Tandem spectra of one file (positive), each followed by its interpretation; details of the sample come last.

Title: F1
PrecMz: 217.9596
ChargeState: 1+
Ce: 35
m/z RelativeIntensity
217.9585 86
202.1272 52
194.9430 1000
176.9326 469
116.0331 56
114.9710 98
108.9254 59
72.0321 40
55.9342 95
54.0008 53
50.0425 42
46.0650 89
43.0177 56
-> Probably not a sample metabolite as such: salt cluster ion, C4H7NO3NaK2+. Confidence 0.97. tR 6.0 min.

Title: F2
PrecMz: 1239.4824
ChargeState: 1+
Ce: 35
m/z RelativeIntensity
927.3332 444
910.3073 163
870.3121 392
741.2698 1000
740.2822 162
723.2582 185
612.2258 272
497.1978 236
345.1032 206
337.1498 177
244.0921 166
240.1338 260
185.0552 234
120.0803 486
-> Small ions: 120.0803 C8H10N+. No confident formula. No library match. tR 7.3 min.

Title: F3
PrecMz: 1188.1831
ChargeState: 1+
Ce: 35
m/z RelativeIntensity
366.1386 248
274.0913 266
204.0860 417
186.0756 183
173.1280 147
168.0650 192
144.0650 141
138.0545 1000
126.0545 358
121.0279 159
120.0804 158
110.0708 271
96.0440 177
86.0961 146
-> Small ions: 173.1280 C8H17N2O2+, 168.0650 C8H10NO3+, 144.0650 C6H10NO3+, 138.0545 C7H8NO2+, 126.0545 C6H8NO2+, 120.0804 C8H10N+, 110.0708 C5H8N3+, 96.0440 C5H6NO+, 86.0961 C5H12N+. No confident formula. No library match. tR 7.4 min.

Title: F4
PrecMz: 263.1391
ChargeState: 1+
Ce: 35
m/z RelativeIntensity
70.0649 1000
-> Tentatively Prolylyphenylalanine, O=C(O)C(Cc1ccccc1)NC(=O)C1CCCN1 or a related isomer (C14H18N2O3, [M+H]+). Class: Carboxylic acids and derivatives. Confidence 0.58. tR 6.3 min.
Peak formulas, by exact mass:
- m/z 70.0649 C4H8N+
Possible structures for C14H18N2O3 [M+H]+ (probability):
- 58% Prolylyphenylalanine, O=C(O)C(Cc1ccccc1)NC(=O)C1CCCN1
- 42% not listed

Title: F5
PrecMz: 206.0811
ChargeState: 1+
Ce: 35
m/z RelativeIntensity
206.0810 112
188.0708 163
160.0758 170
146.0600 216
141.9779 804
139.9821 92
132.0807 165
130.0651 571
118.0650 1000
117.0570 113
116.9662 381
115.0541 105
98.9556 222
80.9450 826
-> Tentatively Indolelactic acid, O=C(O)C(O)Cc1c[nH]c2ccccc12 or a related isomer (C11H11NO3, [M+H]+). Class: Indoles and derivatives. Confidence 0.58. tR 7.1 min.
Peak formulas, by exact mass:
- m/z 206.0810 C11H12NO3+ precursor
- m/z 188.0708 C11H10NO2+ loss of H2O
- m/z 160.0758 C10H10NO+ loss of CH2O2
- m/z 146.0600 C9H8NO+ loss of C2H4O2
- m/z 132.0807 C9H10N+ loss of C2H2O3
- m/z 130.0651 C9H8N+ loss of C2H4O3
- m/z 118.0650 C8H8N+ loss of C3H4O3
- m/z 117.0570 C8H7N+•
- m/z 115.0541 C9H7+ loss of C2H5NO3
Possible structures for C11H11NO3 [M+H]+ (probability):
- 38% Indolelactic acid, O=C(O)C(O)Cc1c[nH]c2ccccc12
- 62% not listed

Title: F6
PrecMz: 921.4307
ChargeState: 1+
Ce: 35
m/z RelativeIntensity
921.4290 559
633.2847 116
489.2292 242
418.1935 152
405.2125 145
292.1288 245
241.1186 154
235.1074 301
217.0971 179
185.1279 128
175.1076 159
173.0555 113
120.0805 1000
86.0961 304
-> Small ions: 173.0555 C6H9N2O4+, 120.0805 C8H10N+, 86.0961 C5H12N+. No confident formula. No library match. tR 6.8 min.

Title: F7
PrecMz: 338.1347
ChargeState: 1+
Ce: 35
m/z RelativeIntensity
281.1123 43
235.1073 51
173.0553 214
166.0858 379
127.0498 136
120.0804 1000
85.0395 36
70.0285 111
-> Tentatively Gly-Asp-Phe, NCC(=O)NC(CC(=O)O)C(=O)NC(Cc1ccccc1)C(=O)O or a related isomer (C15H19N3O6, [M+H]+). Confidence 0.52. tR 5.9 min.
Peak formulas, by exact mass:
- m/z 281.1123 C13H17N2O5+ loss of C2H3NO
- m/z 235.1073 C12H15N2O3+
- m/z 173.0553 C6H9N2O4+
- m/z 166.0858 C9H12NO2+
- m/z 127.0498 C5H7N2O2+
- m/z 120.0804 C8H10N+
- m/z 70.0285 C3H4NO+
Possible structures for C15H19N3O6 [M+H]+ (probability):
- 44% Gly-Asp-Phe, NCC(=O)NC(CC(=O)O)C(=O)NC(Cc1ccccc1)C(=O)O
- 56% not listed

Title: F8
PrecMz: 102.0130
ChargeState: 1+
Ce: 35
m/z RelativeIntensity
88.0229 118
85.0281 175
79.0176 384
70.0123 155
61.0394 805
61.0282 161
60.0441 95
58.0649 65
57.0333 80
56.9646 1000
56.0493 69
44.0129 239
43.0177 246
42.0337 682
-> Small ions: 57.0333 C3H5O+, 43.0177 C2H3O+, 42.0337 C2H4N+. No confident formula. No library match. The spectrum may be mixed. tR 6.9 min.

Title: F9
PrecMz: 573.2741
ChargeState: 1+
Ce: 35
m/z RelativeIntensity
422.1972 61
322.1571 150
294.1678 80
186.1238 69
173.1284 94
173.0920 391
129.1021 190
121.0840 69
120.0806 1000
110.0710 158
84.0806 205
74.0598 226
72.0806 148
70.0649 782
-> Small ions: 173.1284 C8H17N2O2+, 173.0920 C7H13N2O3+, 129.1021 C6H13N2O+, 120.0806 C8H10N+, 110.0710 C5H8N3+, 84.0806 C5H10N+, 74.0598 C3H8NO+, 72.0806 C4H10N+, 70.0649 C4H8N+. Tentative formulas, best first: C29H41N4O6S+ 0.16. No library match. The spectrum may be mixed. tR 6.3 min.

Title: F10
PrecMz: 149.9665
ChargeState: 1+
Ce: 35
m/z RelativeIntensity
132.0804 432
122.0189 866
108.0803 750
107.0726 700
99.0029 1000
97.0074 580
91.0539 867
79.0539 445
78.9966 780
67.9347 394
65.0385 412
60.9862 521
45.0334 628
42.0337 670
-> No confident formula. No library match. tR 6.2 min.

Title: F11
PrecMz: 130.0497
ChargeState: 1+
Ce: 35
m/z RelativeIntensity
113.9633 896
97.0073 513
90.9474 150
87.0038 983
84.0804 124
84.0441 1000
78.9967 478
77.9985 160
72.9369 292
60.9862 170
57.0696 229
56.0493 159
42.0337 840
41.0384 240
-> The ion is C5H8NO3+. Possibly formed in the source. Much of the strong signal is not assigned to this ion. The spectrum may be mixed. tR 6.5 min.

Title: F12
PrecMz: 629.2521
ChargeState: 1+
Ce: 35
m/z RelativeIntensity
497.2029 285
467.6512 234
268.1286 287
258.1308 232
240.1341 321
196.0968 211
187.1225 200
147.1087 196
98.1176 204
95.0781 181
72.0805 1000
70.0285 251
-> Small ions: 72.0805 C4H10N+, 70.0285 C3H4NO+. Tentative formulas, best first: C24H45N4O11S2+ 0.29. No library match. tR 5.6 min.

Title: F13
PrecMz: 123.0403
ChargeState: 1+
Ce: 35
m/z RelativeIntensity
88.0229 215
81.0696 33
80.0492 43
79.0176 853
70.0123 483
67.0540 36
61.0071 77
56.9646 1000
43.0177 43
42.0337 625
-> No confident formula. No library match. The spectrum may be mixed. tR 7.0 min.

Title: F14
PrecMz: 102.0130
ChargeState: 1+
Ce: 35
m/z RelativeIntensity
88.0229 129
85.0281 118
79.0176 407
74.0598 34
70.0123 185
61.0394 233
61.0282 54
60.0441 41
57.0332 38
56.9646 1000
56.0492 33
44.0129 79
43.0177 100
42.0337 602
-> Small ions: 43.0177 C2H3O+, 42.0337 C2H4N+. No confident formula. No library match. tR 6.1 min.

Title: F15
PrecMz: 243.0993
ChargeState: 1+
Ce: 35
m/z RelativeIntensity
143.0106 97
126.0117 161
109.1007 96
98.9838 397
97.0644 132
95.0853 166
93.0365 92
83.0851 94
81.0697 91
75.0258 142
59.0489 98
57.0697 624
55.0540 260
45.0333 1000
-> C8H20O6P+; most likely C8H19O6P as [M+H]+. No structure assigned. Confidence 0.73. tR 6.7 min.
Peak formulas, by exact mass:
- m/z 143.0106 C2H8O5P+
- m/z 109.1007 C8H13+
- m/z 98.9838 H4O4P+
- m/z 97.0644 C6H9O+
- m/z 95.0853 C7H11+
- m/z 83.0851 C6H11+
- m/z 81.0697 C6H9+
- m/z 59.0489 C3H7O+
- m/z 57.0697 C4H9+
- m/z 55.0540 C4H7+
- m/z 45.0333 C2H5O+
Possible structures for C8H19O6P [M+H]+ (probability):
- 29% 2-butoxyethyl 2-hydroxyethyl hydrogen phosphate, CCCCOCCOP(=O)(O)OCCO
- 23% 2-(2-butoxyethoxy)ethyl dihydrogen phosphate, CCCCOCCOCCOP(=O)(O)O
- 4% butyl 2-(2-hydroxyethoxy)ethyl hydrogen phosphate, CCCCOP(=O)(O)OCCOCCO
- 44% not listed

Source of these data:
Organism: Homo sapiens
Acquired on: Thermo Orbitrap Fusion Lumos Tribrid
Study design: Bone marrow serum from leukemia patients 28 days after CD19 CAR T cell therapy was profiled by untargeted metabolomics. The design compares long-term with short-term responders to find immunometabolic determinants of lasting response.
Time: day 28 after CAR T infusion
Method: reversed-phase positive
Material: bone marrow serum
Clinical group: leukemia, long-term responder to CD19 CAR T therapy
Treatment: CD19 CAR T cell therapy
Study: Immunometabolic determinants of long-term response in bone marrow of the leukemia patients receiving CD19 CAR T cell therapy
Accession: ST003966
